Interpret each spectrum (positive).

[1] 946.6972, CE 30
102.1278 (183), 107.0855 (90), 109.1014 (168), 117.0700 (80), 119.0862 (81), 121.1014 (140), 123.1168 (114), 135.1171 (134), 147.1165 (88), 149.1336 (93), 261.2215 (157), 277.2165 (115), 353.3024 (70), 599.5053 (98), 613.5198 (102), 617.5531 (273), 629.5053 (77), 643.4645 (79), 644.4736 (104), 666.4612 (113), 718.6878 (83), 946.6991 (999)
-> Composition C61H94NaO6+; not identified further. Class: Glycerolipids. The selected precursor is its M+1 isotope peak. Estimated probability 0.95. The spectrum may be mixed. It comes off at 19.7 min.

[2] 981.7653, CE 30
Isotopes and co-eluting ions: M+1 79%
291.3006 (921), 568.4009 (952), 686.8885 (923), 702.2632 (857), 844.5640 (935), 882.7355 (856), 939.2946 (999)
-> Tentative composition C63H101N2O6+. Another ion of the same compound would help confirm this. Some main peaks are unassigned, so the spectrum may be mixed. It comes off at 19.7 min.

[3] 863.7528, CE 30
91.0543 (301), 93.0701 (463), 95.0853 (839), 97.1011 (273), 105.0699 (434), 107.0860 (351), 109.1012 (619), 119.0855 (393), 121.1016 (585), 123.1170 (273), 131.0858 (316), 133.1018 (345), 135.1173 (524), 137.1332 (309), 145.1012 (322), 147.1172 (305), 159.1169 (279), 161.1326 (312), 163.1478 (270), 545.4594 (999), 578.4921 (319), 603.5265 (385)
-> Tentative composition C53H100NO7+. The selected precursor is its M+1 isotope peak. Estimated probability 0.81. It comes off at 19.7 min.

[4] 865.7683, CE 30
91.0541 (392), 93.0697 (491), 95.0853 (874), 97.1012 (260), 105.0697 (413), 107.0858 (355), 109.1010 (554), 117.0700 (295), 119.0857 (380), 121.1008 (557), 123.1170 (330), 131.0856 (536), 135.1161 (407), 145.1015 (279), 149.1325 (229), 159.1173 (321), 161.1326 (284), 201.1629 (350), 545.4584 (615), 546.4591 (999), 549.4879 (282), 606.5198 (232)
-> Tentative composition C53H102NO7+. Class: Glycerolipids. The selected precursor is its M+1 isotope peak. Estimated probability 0.88. The spectrum may be mixed. It comes off at 19.7 min.

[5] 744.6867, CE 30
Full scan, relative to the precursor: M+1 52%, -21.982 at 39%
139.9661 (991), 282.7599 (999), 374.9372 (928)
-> Tentative composition C48H90NO4+. A better scan would help confirm this. Some main peaks are unassigned, so the spectrum may be mixed. It comes off at 19.7 min.

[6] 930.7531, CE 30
97.1010 (339, C7H13+), 105.0698 (356, C8H9+), 107.0856 (296, C8H11+), 109.1015 (753, C8H13+), 121.1011 (650, C9H13+), 123.1168 (510, C9H15+), 131.0852 (327, C10H11+), 133.1013 (394, C10H13+), 135.1169 (559, C10H15+), 145.1017 (432, C11H13+), 147.1170 (295, C11H15+), 149.1337 (299), 161.1327 (448, C12H17+), 173.1329 (461, C13H17+), 287.2372 (731, C20H31O+), 589.5205 (487, C41H67NO+•), 591.5302 (999), 599.5021 (591, C39H67O4+), 613.5195 (646, C40H69O4+), 615.5364 (664, C43H69NO+•), 617.5203 (437), 625.5165 (469, C41H69O4+)
-> Tentative composition C60H100NO6+. Class: Glycerolipids. A better scan would help confirm this. Estimated probability 0.79. The spectrum may be mixed. It comes off at 19.7 min.

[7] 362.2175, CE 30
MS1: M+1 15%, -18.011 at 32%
88.1118 (999), 95.9448 (315), 99.0438 (421, C5H7O2+), 102.1274 (507), 113.0005 (334), 115.0953 (418), 329.1690 (350)
-> Tentative composition C17H32NO7+. A better scan would help confirm this. Estimated probability 0.85. It comes off at 19.8 min.

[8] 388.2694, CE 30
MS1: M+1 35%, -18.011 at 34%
88.1119 (999, C5H14N+), 102.1275 (153, C6H16N+), 110.5043 (74), 357.2356 (72)
-> Tentative composition C20H38NO6+. A better scan would help confirm this. Estimated probability 0.88. It comes off at 19.8 min.

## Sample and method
Species: Caenorhabditis elegans
Mass spectrometer: Thermo Orbitrap ID-X Tribrid
Study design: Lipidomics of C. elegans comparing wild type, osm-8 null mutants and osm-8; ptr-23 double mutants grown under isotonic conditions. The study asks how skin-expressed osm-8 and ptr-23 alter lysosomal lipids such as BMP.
Medium: NGM plates with OP50, 51 mM NaCl
Material: whole worms (day 1 adults)
Genotype: wild type
Time: day 1 adult
Method: positive mode lipidomics, C18
Study: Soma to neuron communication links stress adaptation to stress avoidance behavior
